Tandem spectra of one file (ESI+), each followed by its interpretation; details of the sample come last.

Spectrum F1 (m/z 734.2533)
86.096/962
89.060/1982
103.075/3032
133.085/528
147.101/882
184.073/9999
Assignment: By mass alone: 147.101 C7H15O3+, 133.085 C6H13O3+, 103.075 C5H11O2+, 89.060 C4H9O2+, 86.096 C5H12N+. Retention 291 s.

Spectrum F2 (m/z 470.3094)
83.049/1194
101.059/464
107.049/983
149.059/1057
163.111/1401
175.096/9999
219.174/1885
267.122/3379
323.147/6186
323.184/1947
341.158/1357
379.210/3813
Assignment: C25H44NO7+; most likely C25H40O7 as [M+NH4]+. No structure assigned. Confidence 0.84. Retention 299 s.
Fragment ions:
  83.049 C5H7O+
  101.059 C5H9O2+
  107.049 C7H7O+
  149.059 C9H9O2+
  163.111 C11H15O+
  175.096 C8H15O4+
  219.174 C15H23O+
  267.122 C14H19O5+
  323.184 C18H27O5+
  341.158 C17H25O7+
Chance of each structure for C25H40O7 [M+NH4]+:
  CCC(=O)OCC(CO)(CO)COC(=O)CCc1cc(C(C)(C)C)c(O)c(C(C)(C)C)c1 (in silico) (0.20)
  something else (0.80)

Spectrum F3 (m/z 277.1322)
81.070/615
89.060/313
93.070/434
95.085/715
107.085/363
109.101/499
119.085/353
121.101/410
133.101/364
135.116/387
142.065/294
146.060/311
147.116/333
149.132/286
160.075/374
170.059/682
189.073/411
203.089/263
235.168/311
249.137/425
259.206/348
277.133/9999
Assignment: Neutral losses: CO to 249.137. Ranked ion formulas (unconfirmed): C18H17N2O+ (82% of fragment height). The first would be C18H16N2O as [M+H]+. Assuming C18H17N2O+: peaks explained: 249.137 C17H17N2+, 170.059 C11H8NO+, 160.075 C10H10NO+, 146.060 C9H8NO+, 142.065 C10H8N+, 133.101 C10H13+, 119.085 C9H11+, 107.085 C8H11+, 95.085 C7H11+, 93.070 C7H9+, 81.070 C6H9+. Retention 284 s.

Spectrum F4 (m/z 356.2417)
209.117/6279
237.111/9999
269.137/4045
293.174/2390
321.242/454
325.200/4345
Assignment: Tentative composition C19H34NO5+. The call may need more than this one scan. Confidence 0.71. Retention 294 s.
Fragment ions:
  209.117 C12H17O3+
  269.137 C14H21O5+ (C5H13N lost)
  293.174 C17H25O4+ (C2H9NO lost)
  325.200 C18H29O5+ (CH5N lost)

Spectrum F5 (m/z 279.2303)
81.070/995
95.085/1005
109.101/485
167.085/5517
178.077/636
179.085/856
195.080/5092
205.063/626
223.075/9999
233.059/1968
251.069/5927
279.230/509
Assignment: By mass alone: 95.085 C7H11+, 81.070 C6H9+. Retention 305 s.

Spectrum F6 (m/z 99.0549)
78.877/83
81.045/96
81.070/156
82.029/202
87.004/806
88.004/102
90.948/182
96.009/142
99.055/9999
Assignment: Tentative composition C4H7N2O+. Retention 302 s.

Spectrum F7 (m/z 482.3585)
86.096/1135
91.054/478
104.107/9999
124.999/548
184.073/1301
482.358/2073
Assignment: Likely the lipid LPC O-16:0 (C24H52NO6P, [M+H]+). Confidence 0.84. Retention 310 s.
Fragment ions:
  86.096 C5H12N+
  91.054 C7H7+
  104.107 C5H14NO+
  124.999 C2H6O4P+
  184.073 C5H15NO4P+
  482.358 C24H53NO6P+ precursor

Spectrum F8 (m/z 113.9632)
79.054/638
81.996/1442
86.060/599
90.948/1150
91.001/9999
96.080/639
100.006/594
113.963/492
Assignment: No annotation. Retention 304 s.

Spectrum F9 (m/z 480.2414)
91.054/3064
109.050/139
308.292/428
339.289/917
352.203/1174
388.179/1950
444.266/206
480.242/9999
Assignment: Tentative composition C21H38NO11+. The call may need more than this one scan. Confidence 0.55. Retention 303 s.
Fragment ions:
  91.054 C7H7+
  109.050 C3H9O4+
  388.179 C14H30NO11+ (C7H8 lost)
  480.242 C21H38NO11+ precursor

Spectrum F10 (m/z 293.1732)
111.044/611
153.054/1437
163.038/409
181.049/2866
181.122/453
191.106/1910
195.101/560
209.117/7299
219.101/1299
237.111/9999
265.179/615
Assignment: C17H25O4+; most likely C17H24O4 as [M+H]+. No structure assigned. Confidence 0.84. Retention 293 s.
Fragment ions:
  111.044 C6H7O2+
  153.054 C8H9O3+
  163.038 C9H7O3+
  181.049 C9H9O4+
  181.122 C11H17O2+
  191.106 C12H15O2+
  195.101 C11H15O3+ (C6H10O lost)
  209.117 C12H17O3+ (C5H8O lost)
  219.101 C13H15O3+ (C4H10O lost)
  237.111 C13H17O4+ (C4H8 lost)
  265.179 C16H25O3+ (CO lost)

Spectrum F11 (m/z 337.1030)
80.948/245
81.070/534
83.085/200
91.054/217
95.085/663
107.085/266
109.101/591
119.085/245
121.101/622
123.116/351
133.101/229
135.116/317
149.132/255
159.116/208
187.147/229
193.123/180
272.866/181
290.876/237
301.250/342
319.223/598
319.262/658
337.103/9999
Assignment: C18H18NaO5+; most likely C18H18O5 as [M+Na]+. No structure assigned. Confidence 0.78. Retention 283 s.
Fragment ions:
  81.070 C6H9+
  83.085 C6H11+
  91.054 C7H7+
  95.085 C7H11+
  107.085 C8H11+
  109.101 C8H13+
  119.085 C9H11+
  121.101 C9H13+
  133.101 C10H13+
  135.116 C10H15+
  159.116 C12H15+
  337.103 C18H18NaO5+ precursor

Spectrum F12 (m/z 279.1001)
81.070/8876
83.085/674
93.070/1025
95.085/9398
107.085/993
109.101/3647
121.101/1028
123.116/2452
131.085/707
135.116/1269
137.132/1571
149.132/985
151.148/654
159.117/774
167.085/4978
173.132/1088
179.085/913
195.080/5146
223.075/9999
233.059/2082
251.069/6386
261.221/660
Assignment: C18H15O3+; most likely C18H14O3 as [M+H]+. No structure assigned. Confidence 0.81. Retention 306 s.
Fragment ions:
  81.070 C6H9+
  93.070 C7H9+
  131.085 C10H11+
  167.085 C13H11+
  179.085 C14H11+
  195.080 C14H11O+ (C4H4O2 lost)
  223.075 C15H11O2+ (C3H4O lost)
  233.059 C16H9O2+ (C2H6O lost)
  251.069 C16H11O3+ (C2H4 lost)
Chance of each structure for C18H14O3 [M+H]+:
  2-ethoxy-3-phenylnaphthalene-1,4-dione, CCOC1=C(c2ccccc2)C(=O)c2ccccc2C1=O (0.35)
  2-ethoxy-6-phenylnaphthalene-1,4-dione, CCOC1=CC(=O)c2cc(-c3ccccc3)ccc2C1=O (0.05)
  something else (0.60)

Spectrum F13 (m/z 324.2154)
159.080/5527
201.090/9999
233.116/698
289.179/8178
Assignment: C18H30NO4+; most likely C18H26O4 as [M+NH4]+. No structure assigned. Confidence 0.89. Retention 290 s.
Fragment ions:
  159.080 C11H11O+
  289.179 C18H25O3+ (H2O + NH3 lost)

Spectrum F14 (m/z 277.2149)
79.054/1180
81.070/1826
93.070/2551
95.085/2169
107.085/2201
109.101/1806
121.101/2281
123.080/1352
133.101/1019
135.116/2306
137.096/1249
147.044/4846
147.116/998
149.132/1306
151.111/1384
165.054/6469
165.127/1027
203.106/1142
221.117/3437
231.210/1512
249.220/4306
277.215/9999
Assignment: Ion formula C18H29O2+; adduct and structure open. Confidence 0.90. Retention 290 s.
Fragment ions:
  79.054 C6H7+
  81.070 C6H9+
  93.070 C7H9+
  95.085 C7H11+
  107.085 C8H11+
  109.101 C8H13+
  121.101 C9H13+
  123.080 C8H11O+
  133.101 C10H13+
  135.116 C10H15+
  137.096 C9H13O+
  147.116 C11H15+
  149.132 C11H17+
  151.111 C10H15O+
  165.127 C11H17O+
  231.210 C17H27+ (CH2O2 lost)
  249.220 C17H29O+ (CO lost)
  277.215 C18H29O2+ precursor

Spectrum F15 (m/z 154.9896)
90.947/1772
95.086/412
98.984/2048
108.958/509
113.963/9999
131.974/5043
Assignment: Reads as inorganic or metal-containing ion. Confidence 0.80. Retention 300 s.

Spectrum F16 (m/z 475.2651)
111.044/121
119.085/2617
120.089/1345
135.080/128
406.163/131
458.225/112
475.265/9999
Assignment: C25H40NaO7+; most likely C25H40O7 as [M+Na]+. No structure assigned. Another ion of the same compound would help confirm this. Confidence 0.78. Retention 299 s.
Fragment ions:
  111.044 C6H7O2+
  119.085 C9H11+
  135.080 C9H11O+
  475.265 C25H40NaO7+ precursor

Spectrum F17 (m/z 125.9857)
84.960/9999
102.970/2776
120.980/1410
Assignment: Likely calcium adduct ion: CaC3H4NO2+. Confidence 0.65. Retention 301 s.

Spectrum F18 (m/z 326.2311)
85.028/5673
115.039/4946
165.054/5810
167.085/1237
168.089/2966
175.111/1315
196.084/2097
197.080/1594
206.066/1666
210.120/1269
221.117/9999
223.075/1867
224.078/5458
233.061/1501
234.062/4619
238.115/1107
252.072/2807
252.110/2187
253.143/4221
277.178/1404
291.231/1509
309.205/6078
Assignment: C18H32NO4+; most likely C18H28O4 as [M+NH4]+. No structure assigned. Much of the strong signal is not assigned to this ion. Retention 309 s.

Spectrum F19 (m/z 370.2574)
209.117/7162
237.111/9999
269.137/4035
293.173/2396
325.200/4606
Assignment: Tentative composition C20H36NO5+. Confidence 0.58. Retention 292 s.
Fragment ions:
  209.117 C12H17O3+
  269.137 C14H21O5+
  293.173 C17H25O4+ (C3H11NO lost)
  325.200 C18H29O5+ (C2H7N lost)

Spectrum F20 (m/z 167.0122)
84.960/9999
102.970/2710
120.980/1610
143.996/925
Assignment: Reads as inorganic or metal-containing ion. Confidence 0.80. Retention 291 s.

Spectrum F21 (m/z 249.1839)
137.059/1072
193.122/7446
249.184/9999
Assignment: Likely 3',5'-Bis(tert-butyl)-4'-hydroxyacetophenone, CC(=O)c1cc(C(C)(C)C)c(O)c(C(C)(C)C)c1 (C16H24O2, [M+H]+). Confidence 0.86. Retention 308 s.
Fragment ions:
  137.059 C8H9O2+
  193.122 C12H17O2+ (piece *c1cc(C(C)=O)cc(C(C)(C)C)c1O)
  249.184 C16H25O2+ precursor
Chance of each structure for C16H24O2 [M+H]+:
  3',5'-Bis(tert-butyl)-4'-hydroxyacetophenone, CC(=O)c1cc(C(C)(C)C)c(O)c(C(C)(C)C)c1 (0.86)
  1-(3,5-dibutyl-4-hydroxyphenyl)ethanone, CCCCc1cc(C(C)=O)cc(CCCC)c1O (0.04)
  something else (0.10)

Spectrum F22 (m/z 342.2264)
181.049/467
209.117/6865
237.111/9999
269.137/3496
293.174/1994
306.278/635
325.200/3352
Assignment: C18H32NO5+; most likely C18H28O5 as [M+NH4]+. No structure assigned. Confidence 0.95. Retention 294 s.
Fragment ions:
  181.049 C9H9O4+
  209.117 C12H17O3+
  269.137 C14H21O5+ (C4H11N lost)
  293.174 C17H25O4+ (CH7NO lost)
  325.200 C18H29O5+ (NH3 lost)

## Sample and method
Sample origin: Homo sapiens
Mass spectrometer: Q Exactive
Method: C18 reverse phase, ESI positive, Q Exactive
Material: tooth powder
Clinical group: no disease reported
Extract: methanol-water (1:1)
Title: phase2 1000 teeth
